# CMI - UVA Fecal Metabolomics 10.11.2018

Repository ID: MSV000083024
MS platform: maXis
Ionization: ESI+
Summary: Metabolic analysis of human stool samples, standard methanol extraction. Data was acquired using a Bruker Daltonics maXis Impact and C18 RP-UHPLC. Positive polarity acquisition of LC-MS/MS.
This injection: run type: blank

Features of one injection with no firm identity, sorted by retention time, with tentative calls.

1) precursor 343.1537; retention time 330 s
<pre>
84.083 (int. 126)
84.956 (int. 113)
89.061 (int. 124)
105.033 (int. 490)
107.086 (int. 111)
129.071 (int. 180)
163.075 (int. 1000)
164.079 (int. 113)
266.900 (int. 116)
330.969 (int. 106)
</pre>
Fragments with one fitting formula: 107.086 C8H11+. No confident formula. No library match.

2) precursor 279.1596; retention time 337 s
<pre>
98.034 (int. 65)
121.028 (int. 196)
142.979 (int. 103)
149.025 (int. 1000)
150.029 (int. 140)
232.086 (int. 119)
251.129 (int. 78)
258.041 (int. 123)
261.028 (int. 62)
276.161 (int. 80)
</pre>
Tentatively Dibutyl phthalate, CCCCOC(=O)c1ccccc1C(=O)OCCCC or a related isomer (C16H22O4, [M+H]+). Class: Benzene and substituted derivatives.
Possible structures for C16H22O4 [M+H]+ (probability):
- 30% Octyl hydrogen phthalate, CCCCCCCCOC(=O)c1ccccc1C(=O)O
- 5% Dibutyl phthalate, CCCCOC(=O)c1ccccc1C(=O)OCCCC
- 5% Diisobutyl phthalate, CC(C)COC(=O)c1ccccc1C(=O)OCC(C)C
- 5% Butyl isobutyl phthalate, CCCCOC(=O)c1ccccc1C(=O)OCC(C)C
- 55% something else
Fragment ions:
- 251.129 = C14H19O4+ (C2H4 lost)
- 149.025 = C8H5O3+
- 121.028 = C7H5O2+

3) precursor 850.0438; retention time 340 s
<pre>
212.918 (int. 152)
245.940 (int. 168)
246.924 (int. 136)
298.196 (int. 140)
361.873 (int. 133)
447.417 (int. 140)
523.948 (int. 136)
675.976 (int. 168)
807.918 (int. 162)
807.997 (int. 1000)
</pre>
Neutral losses: C3H6 to 807.997. No confident formula. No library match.

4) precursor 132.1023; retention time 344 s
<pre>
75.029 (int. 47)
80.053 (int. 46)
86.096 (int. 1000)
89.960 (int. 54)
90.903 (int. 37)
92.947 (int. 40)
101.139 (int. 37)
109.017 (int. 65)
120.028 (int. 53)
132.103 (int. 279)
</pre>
Tentatively Leucine, CC(C)CC(N)C(=O)O or a related isomer (C6H13NO2, [M+H]+). A better scan would help confirm this.
Possible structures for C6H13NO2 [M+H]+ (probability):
- 56% Leucine, CC(C)CC(N)C(=O)O
- 6% Isoleucine, CCC(C)C(N)C(=O)O
- 38% something else
Fragment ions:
- 132.103 = C6H14NO2+ precursor
- 86.096 = C5H12N+ (CH2O2 lost)

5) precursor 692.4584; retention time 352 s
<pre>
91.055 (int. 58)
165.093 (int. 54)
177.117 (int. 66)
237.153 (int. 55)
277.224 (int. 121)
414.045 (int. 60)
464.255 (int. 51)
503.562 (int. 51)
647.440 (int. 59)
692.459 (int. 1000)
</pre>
Neutral losses: CH3NO to 647.440. Fragments with one fitting formula: 91.055 C7H7+. No confident formula. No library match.

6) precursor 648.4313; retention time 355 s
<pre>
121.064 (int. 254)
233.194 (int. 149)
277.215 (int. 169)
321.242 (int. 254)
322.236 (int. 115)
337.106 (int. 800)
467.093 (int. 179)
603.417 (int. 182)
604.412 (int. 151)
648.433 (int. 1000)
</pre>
No confident formula. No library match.

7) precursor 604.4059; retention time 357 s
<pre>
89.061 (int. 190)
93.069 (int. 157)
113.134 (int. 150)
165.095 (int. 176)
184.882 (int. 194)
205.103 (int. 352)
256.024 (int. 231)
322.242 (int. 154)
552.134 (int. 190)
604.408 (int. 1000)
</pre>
Ion formula probably C31H58NO10+. The call may need more than this one scan. Much of the strong signal is not assigned to this ion.

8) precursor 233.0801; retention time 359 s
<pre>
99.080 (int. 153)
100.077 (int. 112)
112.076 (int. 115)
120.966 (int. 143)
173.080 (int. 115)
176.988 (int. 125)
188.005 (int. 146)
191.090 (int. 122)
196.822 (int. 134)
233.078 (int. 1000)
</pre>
Ion formula probably C11H14NaO4+. A better scan would help confirm this. Much of the strong signal is not assigned to this ion.

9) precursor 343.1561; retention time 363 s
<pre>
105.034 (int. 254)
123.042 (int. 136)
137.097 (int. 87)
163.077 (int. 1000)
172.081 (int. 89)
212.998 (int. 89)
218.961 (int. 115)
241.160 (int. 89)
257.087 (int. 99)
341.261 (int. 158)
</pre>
Ion formula probably C20H23O5+. Much of the strong signal is not assigned to this ion.

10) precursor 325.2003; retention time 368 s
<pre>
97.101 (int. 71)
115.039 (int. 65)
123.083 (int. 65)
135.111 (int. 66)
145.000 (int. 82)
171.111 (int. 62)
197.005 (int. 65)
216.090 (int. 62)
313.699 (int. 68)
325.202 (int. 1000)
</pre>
Fragments with one fitting formula: 115.039 C5H7O3+, 97.101 C7H13+. No confident formula. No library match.

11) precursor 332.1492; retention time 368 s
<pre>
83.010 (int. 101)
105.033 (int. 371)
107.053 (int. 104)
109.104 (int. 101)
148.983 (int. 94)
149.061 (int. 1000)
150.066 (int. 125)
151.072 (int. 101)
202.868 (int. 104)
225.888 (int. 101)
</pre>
Ion formula probably C18H22NO5+.
Fragment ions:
- 149.061 = C9H9O2+
- 105.033 = C7H5O+

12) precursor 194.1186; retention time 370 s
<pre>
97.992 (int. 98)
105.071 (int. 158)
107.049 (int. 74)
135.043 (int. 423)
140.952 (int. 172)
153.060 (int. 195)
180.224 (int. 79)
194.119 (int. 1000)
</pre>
Ion formula C11H16NO2+; adduct and structure open.

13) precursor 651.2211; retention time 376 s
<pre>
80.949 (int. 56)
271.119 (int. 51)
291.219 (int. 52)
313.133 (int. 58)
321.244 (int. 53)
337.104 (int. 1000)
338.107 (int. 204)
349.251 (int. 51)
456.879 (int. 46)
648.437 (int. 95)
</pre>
Ion formula probably C36H36NaO10+.
Fragment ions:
- 337.104 = C18H18NaO5+
- 271.119 = C13H19O6+

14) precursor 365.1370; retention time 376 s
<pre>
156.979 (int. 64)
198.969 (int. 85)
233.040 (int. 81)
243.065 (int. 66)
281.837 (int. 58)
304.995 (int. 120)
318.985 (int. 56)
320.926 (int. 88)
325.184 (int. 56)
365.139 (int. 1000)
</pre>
Ion formula probably C20H22NaO5+. Another ion of the same compound would help confirm this.

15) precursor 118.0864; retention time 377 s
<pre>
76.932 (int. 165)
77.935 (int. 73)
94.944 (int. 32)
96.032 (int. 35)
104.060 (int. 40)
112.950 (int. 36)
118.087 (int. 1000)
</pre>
Ion formula probably C5H12NO2+. A better scan would help confirm this.

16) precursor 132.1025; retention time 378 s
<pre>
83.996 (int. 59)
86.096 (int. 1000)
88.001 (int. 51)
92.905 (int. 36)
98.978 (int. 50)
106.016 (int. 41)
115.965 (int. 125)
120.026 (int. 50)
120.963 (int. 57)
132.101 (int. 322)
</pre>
Tentatively Leucine, CC(C)CC(N)C(=O)O or a related isomer (C6H13NO2, [M+H]+). Class: Carboxylic acids and derivatives.
Possible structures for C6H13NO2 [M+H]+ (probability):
- 51% Leucine, CC(C)CC(N)C(=O)O
- 7% Isoleucine, CCC(C)C(N)C(=O)O
- 42% something else
Fragment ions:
- 132.101 = C6H14NO2+ precursor
- 86.096 = C5H12N+ (CH2O2 lost)

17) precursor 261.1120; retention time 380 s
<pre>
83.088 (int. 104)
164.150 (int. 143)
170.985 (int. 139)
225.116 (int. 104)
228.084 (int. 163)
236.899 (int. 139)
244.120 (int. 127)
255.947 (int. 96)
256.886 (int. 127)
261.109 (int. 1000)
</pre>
Ion formula probably C13H18NaO4+. A better scan would help confirm this.

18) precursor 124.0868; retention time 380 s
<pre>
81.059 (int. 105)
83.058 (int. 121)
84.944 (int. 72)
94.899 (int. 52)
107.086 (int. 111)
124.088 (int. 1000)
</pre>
Ion formula probably C6H10N3+.

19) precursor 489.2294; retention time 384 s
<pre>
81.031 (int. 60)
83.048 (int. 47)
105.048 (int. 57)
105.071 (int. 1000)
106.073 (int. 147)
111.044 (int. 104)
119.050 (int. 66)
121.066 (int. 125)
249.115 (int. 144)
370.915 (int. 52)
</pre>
Ion formula probably C30H33O6+. Another ion of the same compound would help confirm this.
Fragment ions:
- 121.066 = C8H9O+
- 119.050 = C8H7O+
- 111.044 = C6H7O2+
- 105.071 = C8H9+

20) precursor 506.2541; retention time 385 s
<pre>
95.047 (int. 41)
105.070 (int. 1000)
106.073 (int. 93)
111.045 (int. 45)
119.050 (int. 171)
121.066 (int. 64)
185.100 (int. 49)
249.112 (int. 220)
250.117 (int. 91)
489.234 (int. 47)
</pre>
Tentatively Cc1ccc(C2OCC(C3OC(c4ccc(C)cc4)OC4COC(c5ccc(C)cc5)OC43)O2)cc1 or a related isomer (C30H32O6, [M+NH4]+).
Possible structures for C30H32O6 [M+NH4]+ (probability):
- 19% Cc1ccc(C2OCC(C3OC(c4ccc(C)cc4)OC4COC(c5ccc(C)cc5)OC43)O2)cc1
- 81% something else
Fragment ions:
- 249.112 = C14H17O4+
- 121.066 = C8H9O+
- 119.050 = C8H7O+
- 111.045 = C6H7O2+
- 105.070 = C8H9+

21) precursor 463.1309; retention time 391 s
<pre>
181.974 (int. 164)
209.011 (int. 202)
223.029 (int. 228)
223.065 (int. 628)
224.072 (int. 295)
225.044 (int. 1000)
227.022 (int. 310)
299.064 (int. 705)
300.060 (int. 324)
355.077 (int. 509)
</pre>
Ion formula probably C23H22F3N2O3S+.
Fragment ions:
- 355.077 = C21H14F3S+

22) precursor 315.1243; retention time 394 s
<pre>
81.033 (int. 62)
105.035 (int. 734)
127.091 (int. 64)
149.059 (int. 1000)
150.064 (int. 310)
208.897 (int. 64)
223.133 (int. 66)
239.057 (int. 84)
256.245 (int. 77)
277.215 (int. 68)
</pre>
Likely Diethylene glycol dibenzoate, O=C(OCCOCCOC(=O)c1ccccc1)c1ccccc1 or a close isomer (C18H18O5, [M+H]+).
Possible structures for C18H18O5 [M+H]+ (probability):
- 41% Diethylene glycol dibenzoate, O=C(OCCOCCOC(=O)c1ccccc1)c1ccccc1
- 59% something else
Fragment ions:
- 149.059 = C9H9O2+
- 105.035 = C7H5O+
- 81.033 = C5H5O+

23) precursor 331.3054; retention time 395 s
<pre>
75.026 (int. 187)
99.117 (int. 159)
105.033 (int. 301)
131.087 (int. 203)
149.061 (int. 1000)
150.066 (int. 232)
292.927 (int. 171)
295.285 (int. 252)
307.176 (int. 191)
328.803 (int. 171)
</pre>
Neutral losses: 2 H2O to 295.285. Fragments with one fitting formula: 131.087 C10H11+, 99.117 C7H15+. No confident formula. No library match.

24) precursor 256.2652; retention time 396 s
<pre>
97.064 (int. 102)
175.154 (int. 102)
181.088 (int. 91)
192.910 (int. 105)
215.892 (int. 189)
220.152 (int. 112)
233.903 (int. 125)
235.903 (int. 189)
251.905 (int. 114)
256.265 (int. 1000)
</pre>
Ion formula C16H34NO+; adduct and structure open. A better scan would help confirm this.

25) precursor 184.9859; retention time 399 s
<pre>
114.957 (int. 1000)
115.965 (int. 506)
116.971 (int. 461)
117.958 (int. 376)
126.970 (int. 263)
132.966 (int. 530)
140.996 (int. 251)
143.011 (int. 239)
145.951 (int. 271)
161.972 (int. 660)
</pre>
Likely inorganic or metal-containing ion. A better scan would help confirm this.

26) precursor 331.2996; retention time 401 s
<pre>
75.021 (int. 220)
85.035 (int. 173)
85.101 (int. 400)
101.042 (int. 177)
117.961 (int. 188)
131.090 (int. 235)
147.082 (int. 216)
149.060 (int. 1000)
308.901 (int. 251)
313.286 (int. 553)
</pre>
Ion formula probably C23H39O+. Much of the strong signal is not assigned to this ion.

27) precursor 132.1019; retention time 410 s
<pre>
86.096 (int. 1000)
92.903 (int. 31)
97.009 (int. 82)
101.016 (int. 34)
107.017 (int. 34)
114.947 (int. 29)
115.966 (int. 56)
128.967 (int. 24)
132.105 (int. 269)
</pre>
Tentatively Leucine, CC(C)CC(N)C(=O)O or a related isomer (C6H13NO2, [M+H]+). Class: Carboxylic acids and derivatives.
Possible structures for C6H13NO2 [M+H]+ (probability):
- 52% Leucine, CC(C)CC(N)C(=O)O
- 7% Isoleucine, CCC(C)C(N)C(=O)O
- 41% something else
Fragment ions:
- 86.096 = C5H12N+ (CH2O2 lost)

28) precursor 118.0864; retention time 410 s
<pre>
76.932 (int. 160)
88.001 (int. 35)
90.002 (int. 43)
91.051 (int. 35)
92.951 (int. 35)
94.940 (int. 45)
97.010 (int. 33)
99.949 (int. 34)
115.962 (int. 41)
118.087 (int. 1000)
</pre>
Ion formula probably C5H12NO2+.

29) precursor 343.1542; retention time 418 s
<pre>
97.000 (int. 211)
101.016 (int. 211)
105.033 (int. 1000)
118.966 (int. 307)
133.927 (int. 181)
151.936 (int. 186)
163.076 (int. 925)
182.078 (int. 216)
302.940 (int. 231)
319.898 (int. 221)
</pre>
Likely Di(propylene glycol) dibenzoate, CC(COCC(C)OC(=O)c1ccccc1)OC(=O)c1ccccc1 or a close isomer (C20H22O5, [M+H]+). Much of the strong signal is not assigned to this ion.

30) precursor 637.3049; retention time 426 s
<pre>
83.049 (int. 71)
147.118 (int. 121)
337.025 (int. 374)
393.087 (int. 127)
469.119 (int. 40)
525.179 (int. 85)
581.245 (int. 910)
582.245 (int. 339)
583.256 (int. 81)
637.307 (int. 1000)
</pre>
Ion formula probably C33H51O8P2+.
Possible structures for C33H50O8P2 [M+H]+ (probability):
- 47% CC(C)(C)c1ccc(OP2(=O)OCC3(CO2)COP(=O)(Oc2ccc(C(C)(C)C)cc2C(C)(C)C)OC3)c(C(C)(C)C)c1
- 53% something else
Fragment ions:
- 637.307 = C33H51O8P2+ precursor
- 583.256 = C29H45O8P2+ (C4H6 lost)
- 581.245 = C29H43O8P2+ (C4H8 lost)
- 525.179 = C25H35O8P2+
- 469.119 = C21H27O8P2+
- 393.087 = C15H23O8P2+
- 147.118 = C11H15+
- 83.049 = C5H7O+
